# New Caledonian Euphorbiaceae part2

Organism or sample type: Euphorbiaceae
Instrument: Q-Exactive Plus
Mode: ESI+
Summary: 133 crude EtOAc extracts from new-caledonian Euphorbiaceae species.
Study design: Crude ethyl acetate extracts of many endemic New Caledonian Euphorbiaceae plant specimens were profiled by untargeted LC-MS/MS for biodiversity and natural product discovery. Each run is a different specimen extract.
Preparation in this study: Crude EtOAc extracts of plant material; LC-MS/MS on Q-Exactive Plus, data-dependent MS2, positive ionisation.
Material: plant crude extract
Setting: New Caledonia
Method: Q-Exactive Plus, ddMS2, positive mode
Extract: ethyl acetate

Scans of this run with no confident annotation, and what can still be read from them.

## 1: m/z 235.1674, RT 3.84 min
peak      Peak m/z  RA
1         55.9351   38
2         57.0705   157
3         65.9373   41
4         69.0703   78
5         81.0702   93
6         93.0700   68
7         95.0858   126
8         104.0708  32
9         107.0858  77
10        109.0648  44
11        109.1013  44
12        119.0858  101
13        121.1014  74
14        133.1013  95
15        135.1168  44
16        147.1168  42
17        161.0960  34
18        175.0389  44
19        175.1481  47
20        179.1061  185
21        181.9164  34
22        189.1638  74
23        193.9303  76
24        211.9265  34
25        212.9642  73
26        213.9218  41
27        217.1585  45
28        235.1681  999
Low-mass fragments fit 161.0960 C11H13O+, 147.1168 C11H15+, 135.1168 C10H15+, 109.1013 C8H13+, 109.0648 C7H9O+, 104.0708 C4H10NO2+, 95.0858 C7H11+, 93.0700 C7H9+, 81.0702 C6H9+, 69.0703 C5H9+.

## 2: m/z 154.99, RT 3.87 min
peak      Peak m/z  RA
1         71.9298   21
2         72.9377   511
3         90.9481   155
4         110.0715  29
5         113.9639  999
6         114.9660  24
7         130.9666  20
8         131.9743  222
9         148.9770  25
Likely inorganic or metal-containing ion. Estimated probability 0.80.

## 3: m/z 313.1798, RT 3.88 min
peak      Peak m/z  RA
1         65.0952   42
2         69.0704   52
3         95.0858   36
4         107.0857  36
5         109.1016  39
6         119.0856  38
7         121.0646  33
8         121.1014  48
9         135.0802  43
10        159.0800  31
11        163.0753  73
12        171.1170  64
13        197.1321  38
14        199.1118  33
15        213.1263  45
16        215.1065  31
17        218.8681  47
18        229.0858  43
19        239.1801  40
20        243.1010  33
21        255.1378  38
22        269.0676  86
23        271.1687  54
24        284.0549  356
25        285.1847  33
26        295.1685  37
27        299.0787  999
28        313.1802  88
Low-mass fragments fit 171.1170 C13H15+, 69.0704 C5H9+.

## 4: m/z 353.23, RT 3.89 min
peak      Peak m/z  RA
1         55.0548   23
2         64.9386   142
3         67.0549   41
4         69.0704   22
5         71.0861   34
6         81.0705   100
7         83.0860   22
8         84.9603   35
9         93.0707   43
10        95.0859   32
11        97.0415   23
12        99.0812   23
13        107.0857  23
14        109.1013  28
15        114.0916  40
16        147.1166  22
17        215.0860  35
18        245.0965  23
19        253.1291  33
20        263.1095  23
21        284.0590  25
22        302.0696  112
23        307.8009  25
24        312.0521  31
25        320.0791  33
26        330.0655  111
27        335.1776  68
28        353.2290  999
Low-mass fragments fit 114.0916 C6H12NO+, 109.1013 C8H13+, 107.0857 C8H11+, 95.0859 C7H11+, 83.0860 C6H11+, 81.0705 C6H9+, 71.0861 C5H11+, 69.0704 C5H9+, 55.0548 C4H7+.

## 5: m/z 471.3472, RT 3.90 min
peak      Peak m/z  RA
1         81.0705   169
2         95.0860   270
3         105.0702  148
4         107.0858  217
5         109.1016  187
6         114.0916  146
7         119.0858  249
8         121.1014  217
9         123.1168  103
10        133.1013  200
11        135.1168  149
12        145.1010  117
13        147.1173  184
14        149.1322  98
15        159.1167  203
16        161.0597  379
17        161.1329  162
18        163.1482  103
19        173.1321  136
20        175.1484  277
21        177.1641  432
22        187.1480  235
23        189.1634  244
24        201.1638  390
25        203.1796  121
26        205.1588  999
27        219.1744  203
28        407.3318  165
Low-mass fragments fit 163.1482 C12H19+, 161.1329 C12H17+, 159.1167 C12H15+, 147.1173 C11H15+, 135.1168 C10H15+, 133.1013 C10H13+, 123.1168 C9H15+, 121.1014 C9H13+, 119.0858 C9H11+, 114.0916 C6H12NO+, 109.1016 C8H13+, 107.0858 C8H11+, 105.0702 C8H9+, 95.0860 C7H11+, 81.0705 C6H9+.

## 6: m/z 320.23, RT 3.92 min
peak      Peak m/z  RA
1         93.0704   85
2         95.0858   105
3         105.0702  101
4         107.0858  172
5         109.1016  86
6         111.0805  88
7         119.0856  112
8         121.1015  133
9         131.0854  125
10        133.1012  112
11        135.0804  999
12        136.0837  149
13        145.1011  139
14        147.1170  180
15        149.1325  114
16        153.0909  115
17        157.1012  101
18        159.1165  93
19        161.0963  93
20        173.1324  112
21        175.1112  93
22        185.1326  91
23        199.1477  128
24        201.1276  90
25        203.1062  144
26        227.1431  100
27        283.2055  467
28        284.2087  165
Composition C20H31O3+; not identified further. The selected precursor is its M+1 isotope peak. Estimated probability 0.97.

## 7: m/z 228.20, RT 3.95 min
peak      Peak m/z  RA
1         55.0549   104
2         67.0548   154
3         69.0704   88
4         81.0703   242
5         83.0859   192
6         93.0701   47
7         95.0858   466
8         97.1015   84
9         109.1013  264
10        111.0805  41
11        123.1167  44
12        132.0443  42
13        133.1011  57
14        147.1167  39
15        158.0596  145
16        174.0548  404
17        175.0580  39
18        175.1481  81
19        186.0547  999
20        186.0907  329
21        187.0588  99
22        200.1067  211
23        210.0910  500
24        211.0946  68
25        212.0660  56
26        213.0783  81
Unknown.

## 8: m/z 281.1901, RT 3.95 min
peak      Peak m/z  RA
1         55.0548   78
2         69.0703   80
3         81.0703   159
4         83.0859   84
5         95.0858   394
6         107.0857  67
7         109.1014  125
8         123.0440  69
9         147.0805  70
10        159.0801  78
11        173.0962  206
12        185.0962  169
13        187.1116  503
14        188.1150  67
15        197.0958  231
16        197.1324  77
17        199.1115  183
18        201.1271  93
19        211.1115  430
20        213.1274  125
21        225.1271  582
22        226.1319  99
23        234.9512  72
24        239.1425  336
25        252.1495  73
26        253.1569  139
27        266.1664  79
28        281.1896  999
Low-mass fragments fit 109.1014 C8H13+, 107.0857 C8H11+, 95.0858 C7H11+, 83.0859 C6H11+, 81.0703 C6H9+, 69.0703 C5H9+.

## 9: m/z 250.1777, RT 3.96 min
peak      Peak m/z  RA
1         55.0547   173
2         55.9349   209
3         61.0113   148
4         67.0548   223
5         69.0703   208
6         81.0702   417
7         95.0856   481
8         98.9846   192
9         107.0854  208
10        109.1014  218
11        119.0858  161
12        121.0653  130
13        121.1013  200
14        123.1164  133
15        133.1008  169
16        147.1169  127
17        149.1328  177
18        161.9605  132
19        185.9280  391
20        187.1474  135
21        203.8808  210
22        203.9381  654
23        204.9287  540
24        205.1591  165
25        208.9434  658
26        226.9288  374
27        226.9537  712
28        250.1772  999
Low-mass fragments fit 109.1014 C8H13+, 95.0856 C7H11+, 81.0702 C6H9+, 69.0703 C5H9+, 67.0548 C5H7+, 55.0547 C4H7+.

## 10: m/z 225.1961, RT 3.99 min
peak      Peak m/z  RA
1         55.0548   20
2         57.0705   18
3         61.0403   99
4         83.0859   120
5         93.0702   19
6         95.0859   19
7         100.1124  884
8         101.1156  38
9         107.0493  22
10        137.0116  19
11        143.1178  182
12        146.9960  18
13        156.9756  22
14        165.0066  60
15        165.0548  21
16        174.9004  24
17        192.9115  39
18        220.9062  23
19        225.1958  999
Low-mass fragments fit 143.1178 C7H15N2O+, 100.1124 C6H14N+, 83.0859 C6H11+. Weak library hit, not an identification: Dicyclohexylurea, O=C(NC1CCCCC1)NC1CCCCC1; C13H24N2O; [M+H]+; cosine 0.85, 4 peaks.

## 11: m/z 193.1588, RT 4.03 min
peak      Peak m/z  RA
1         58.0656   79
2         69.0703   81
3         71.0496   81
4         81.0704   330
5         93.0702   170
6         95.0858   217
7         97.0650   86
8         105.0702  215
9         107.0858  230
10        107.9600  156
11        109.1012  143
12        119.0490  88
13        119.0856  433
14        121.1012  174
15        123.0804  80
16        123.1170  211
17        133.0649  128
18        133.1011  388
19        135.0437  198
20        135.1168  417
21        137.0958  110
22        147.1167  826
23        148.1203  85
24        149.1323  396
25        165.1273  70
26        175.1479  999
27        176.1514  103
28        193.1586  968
Low-mass fragments fit 165.1273 C11H17O+, 149.1323 C11H17+, 147.1167 C11H15+, 135.1168 C10H15+, 133.1011 C10H13+, 123.1170 C9H15+, 123.0804 C8H11O+, 121.1012 C9H13+, 119.0856 C9H11+, 109.1012 C8H13+, 107.0858 C8H11+, 105.0702 C8H9+, 97.0650 C6H9O+, 95.0858 C7H11+, 93.0702 C7H9+, 81.0704 C6H9+, 71.0496 C4H7O+, 69.0703 C5H9+.

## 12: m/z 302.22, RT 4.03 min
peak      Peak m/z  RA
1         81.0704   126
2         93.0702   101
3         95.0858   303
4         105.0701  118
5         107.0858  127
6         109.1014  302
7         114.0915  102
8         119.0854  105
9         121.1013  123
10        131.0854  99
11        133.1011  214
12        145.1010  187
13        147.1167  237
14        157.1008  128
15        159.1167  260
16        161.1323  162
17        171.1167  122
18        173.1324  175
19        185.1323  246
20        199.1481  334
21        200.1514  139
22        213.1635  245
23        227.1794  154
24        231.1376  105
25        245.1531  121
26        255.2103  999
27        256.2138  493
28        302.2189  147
Tentative composition C20H29O2+. The selected precursor is its M+1 isotope peak. Estimated probability 0.81.

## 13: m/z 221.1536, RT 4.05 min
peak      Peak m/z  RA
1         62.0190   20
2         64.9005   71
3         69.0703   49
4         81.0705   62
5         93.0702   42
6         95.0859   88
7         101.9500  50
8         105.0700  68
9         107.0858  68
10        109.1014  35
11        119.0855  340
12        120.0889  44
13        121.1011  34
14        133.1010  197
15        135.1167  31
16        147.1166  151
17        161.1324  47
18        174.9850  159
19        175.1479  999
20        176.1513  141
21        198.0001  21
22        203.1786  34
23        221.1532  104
Low-mass fragments fit 133.1010 C10H13+, 119.0855 C9H11+, 107.0858 C8H11+, 105.0700 C8H9+, 95.0859 C7H11+, 81.0705 C6H9+.

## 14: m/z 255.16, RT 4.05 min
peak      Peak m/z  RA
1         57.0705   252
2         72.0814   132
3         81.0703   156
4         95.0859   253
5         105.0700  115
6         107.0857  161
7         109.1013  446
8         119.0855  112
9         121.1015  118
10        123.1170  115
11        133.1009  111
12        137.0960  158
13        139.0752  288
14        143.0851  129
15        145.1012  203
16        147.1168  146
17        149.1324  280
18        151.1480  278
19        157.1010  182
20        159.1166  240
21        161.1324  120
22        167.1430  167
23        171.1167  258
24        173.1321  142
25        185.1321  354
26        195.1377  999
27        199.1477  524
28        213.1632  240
Low-mass fragments fit 167.1430 C11H19O+, 161.1324 C12H17+, 151.1480 C11H19+, 149.1324 C11H17+, 147.1168 C11H15+, 137.0960 C9H13O+, 123.1170 C9H15+, 121.1015 C9H13+, 119.0855 C9H11+, 109.1013 C8H13+, 107.0857 C8H11+, 105.0700 C8H9+, 95.0859 C7H11+, 81.0703 C6H9+, 72.0814 C4H10N+.

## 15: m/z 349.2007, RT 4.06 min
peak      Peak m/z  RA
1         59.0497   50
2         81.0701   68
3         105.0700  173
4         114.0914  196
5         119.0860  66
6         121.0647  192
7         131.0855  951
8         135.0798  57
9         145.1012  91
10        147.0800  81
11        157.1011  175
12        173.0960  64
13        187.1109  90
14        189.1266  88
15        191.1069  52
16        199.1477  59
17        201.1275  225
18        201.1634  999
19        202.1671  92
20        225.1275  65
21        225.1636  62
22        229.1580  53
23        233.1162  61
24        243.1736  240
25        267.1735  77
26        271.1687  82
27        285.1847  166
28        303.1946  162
Low-mass fragments fit 173.0960 C12H13O+, 157.1011 C12H13+, 145.1012 C11H13+, 131.0855 C10H11+, 121.0647 C8H9O+, 119.0860 C9H11+, 114.0914 C6H12NO+, 105.0700 C8H9+, 81.0701 C6H9+.

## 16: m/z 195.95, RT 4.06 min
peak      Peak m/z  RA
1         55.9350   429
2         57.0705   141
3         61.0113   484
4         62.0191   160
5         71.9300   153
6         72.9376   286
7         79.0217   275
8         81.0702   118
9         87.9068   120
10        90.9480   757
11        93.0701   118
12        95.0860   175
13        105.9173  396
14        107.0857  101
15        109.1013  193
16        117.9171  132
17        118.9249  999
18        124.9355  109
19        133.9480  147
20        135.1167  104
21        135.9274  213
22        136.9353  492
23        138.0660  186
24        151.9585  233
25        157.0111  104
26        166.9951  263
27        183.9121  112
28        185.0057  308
Reads as iron adduct ion (FeC4H4N4S+). A better scan would help confirm this. Estimated probability 0.94.

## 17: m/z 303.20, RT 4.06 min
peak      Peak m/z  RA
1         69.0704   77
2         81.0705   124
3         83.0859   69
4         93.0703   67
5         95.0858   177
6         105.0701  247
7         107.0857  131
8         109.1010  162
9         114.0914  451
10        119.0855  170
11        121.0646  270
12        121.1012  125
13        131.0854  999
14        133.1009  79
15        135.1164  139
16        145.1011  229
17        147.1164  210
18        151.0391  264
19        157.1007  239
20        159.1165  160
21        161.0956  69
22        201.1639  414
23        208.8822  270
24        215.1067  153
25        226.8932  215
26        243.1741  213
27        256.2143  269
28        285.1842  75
Low-mass fragments fit 109.1010 C8H13+, 95.0858 C7H11+, 93.0703 C7H9+, 83.0859 C6H11+, 81.0705 C6H9+, 69.0704 C5H9+.

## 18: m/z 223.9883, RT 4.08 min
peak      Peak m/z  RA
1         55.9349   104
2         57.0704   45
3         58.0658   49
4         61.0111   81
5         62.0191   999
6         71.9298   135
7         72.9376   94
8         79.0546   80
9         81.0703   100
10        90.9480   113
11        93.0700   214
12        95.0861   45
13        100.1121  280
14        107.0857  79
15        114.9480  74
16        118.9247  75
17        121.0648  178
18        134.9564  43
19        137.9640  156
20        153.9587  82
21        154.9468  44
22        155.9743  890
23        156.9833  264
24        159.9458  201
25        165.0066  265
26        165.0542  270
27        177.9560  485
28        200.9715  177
Likely inorganic or metal-containing ion. Estimated probability 0.80.

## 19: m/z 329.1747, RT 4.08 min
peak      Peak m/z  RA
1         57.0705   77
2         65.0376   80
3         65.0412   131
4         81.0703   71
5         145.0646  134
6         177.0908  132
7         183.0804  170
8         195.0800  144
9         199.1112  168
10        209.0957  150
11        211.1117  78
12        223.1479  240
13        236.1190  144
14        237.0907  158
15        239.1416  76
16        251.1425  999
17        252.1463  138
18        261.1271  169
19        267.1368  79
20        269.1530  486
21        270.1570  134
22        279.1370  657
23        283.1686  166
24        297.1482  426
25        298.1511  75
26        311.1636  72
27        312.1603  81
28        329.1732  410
Low-mass fragments fit 145.0646 C10H9O+, 81.0703 C6H9+.
